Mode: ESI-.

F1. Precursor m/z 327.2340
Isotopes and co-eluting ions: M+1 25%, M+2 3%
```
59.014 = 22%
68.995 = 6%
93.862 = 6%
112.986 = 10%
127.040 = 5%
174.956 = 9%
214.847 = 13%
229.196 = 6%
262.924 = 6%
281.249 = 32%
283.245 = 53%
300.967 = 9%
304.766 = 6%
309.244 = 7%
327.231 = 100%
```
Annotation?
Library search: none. Formula: undetermined. Losses from the precursor: CO2 to 283.245. Fragments with one fitting formula: 59.014 C2H3O2-. Retention 13.8 min. CE 28.

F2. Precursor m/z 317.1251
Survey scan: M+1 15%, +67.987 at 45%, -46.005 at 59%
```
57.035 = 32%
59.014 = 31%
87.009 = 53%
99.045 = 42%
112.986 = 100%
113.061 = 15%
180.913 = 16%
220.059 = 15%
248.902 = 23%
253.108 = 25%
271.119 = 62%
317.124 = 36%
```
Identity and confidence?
Ion formula probably C14H21O8-. Another ion of the same compound would help confirm this. (p = 0.90). Retention 13.8 min. CE 28.
Annotated peaks: 57.035 C3H5O-; 59.014 C2H3O2-; 87.009 C3H3O3-; 99.045 C5H7O2-; 113.061 C6H9O2-; 253.108 C13H17O5- (loss of CH2O2 + H2O); 271.119 C13H19O6- (loss of CH2O2); 317.124 C14H21O8- precursor

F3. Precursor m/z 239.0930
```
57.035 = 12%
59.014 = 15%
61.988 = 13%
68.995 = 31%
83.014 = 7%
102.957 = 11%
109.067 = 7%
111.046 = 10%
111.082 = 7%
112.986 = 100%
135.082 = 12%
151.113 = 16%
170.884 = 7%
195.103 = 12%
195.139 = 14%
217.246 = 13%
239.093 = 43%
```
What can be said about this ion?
Composition C12H15O5-; not identified further. Another ion of the same compound would help confirm this. Some main peaks are unassigned, so the spectrum may be mixed. The spectrum may be mixed. Retention 13.8 min. CE 28.

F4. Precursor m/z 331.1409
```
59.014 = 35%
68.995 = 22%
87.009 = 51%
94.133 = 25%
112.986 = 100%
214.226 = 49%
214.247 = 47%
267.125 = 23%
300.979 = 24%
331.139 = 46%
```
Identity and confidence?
Ion formula probably C15H23O8-. Another ion of the same compound would help confirm this. Some main peaks are unassigned, so the spectrum may be mixed. The spectrum may be mixed. Retention 13.8 min. CE 28.

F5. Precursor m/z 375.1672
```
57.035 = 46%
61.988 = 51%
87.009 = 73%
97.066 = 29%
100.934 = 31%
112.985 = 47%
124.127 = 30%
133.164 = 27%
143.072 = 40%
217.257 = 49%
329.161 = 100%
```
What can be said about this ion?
Ion formula probably C17H27O9-. A better scan would help confirm this. (p = 0.78) The spectrum may be mixed. Retention 13.8 min. CE 28.
Annotated peaks: 57.035 C3H5O-; 87.009 C3H3O3-; 97.066 C6H9O-; 143.072 C7H11O3-; 329.161 C16H25O7- (loss of CH2O2)

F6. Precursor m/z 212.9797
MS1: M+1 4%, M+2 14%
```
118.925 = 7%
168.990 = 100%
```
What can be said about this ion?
Tentatively PFBA, O=C(O)C(F)(F)C(F)(F)C(F)(F)F (C4HF7O2, [M-H]-). Class: Alkyl halides. (p = 0.58). Retention 13.9 min. CE 28.
Annotated peaks: 168.990 C3F7- (loss of CO2)
Structure candidates for C4HF7O2 [M-H]-, most likely first: 0.58 PFBA, O=C(O)C(F)(F)C(F)(F)C(F)(F)F; 0.42 none of these

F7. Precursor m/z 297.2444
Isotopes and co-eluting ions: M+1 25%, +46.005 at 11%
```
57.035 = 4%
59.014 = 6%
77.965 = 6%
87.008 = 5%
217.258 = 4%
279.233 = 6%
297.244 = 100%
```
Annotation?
Ion formula probably C18H33O3-. (p = 0.73). Retention 13.9 min. CE 28.
Annotated peaks: 57.035 C3H5O-; 59.014 C2H3O2-; 87.008 C3H3O3-; 279.233 C18H31O2- (loss of H2O); 297.244 C18H33O3- precursor

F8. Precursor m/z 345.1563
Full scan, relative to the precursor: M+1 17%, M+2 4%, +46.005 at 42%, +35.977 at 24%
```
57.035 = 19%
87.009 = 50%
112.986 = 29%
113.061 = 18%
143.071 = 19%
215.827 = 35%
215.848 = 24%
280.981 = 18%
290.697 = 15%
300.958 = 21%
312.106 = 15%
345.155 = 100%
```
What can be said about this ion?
Ion formula probably C16H25O8-. A better scan would help confirm this. Retention 13.9 min. CE 28.

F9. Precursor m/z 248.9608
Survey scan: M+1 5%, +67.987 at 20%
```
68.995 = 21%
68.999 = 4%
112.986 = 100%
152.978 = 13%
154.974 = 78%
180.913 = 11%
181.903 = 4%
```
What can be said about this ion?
Likely inorganic or metal-containing ion. (p = 0.80). Retention 13.9 min. CE 28.

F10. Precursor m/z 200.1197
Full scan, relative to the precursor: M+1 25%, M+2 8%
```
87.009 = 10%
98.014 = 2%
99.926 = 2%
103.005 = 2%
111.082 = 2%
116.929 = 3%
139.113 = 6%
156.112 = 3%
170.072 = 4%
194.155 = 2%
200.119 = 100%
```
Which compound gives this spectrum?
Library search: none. Formula: undetermined. Fragments with one fitting formula: 139.113 C9H15O-. Retention 13.9 min. CE 28.

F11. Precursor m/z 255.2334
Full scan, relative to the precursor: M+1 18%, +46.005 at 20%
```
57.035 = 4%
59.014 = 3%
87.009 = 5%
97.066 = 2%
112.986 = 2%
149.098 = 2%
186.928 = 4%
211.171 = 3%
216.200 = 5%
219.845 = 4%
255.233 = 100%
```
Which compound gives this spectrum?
Ion formula probably C16H31O2-. May be an in-source fragment. Retention 13.9 min. CE 28.

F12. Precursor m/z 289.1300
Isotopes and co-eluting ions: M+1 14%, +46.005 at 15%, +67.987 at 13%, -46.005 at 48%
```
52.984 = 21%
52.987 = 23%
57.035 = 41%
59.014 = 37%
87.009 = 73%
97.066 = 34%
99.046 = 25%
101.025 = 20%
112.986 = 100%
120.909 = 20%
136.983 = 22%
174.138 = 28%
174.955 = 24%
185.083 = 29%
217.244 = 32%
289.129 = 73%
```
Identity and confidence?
Ion formula probably C13H21O7-. Another ion of the same compound would help confirm this. Retention 13.9 min. CE 28.

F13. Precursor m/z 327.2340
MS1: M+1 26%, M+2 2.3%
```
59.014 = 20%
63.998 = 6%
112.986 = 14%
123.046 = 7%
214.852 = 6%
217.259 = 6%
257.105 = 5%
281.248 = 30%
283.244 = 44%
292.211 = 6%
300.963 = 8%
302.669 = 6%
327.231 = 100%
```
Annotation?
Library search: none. Formula: undetermined. Losses from the precursor: CO2 to 283.244. Fragments with one fitting formula: 123.046 C7H7O2-, 59.014 C2H3O2-. Retention 13.9 min. CE 28.

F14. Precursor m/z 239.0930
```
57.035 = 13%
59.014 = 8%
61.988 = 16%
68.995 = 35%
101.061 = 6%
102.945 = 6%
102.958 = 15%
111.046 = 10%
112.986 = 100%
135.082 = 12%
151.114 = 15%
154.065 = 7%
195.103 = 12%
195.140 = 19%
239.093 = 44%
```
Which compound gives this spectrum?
Ion formula probably C12H15O5-. Another ion of the same compound would help confirm this. Some main peaks are unassigned, so the spectrum may be mixed. The spectrum may be mixed. Retention 13.9 min. CE 28.

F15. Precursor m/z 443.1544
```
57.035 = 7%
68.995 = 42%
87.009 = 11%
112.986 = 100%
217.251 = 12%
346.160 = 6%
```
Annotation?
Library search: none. Formula: undetermined. Fragments with one fitting formula: 87.009 C3H3O3-, 57.035 C3H5O-. The spectrum may be mixed. Retention 13.9 min. CE 28.

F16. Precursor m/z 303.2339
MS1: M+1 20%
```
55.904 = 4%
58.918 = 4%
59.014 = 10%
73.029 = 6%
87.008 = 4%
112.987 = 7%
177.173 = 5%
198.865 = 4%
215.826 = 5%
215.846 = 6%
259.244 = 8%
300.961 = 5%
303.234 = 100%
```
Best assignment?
Ion formula probably C20H31O2-. Retention 14.0 min. CE 28.

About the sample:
Organism or sample type: Mus musculus
Acquired on: Thermo Q Exactive HF hybrid Orbitrap
Preparation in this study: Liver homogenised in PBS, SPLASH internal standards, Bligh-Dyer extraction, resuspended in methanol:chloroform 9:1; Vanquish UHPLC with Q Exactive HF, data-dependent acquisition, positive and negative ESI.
Sample metadata: material: liver; medium: standard chow diet
Title: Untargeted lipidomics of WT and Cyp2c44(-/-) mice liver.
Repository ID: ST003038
